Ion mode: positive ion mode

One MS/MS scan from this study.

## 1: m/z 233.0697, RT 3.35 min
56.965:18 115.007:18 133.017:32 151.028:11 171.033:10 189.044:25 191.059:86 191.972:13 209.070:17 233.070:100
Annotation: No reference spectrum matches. Formula: undetermined. Neutral losses: C2H2O to 191.059.
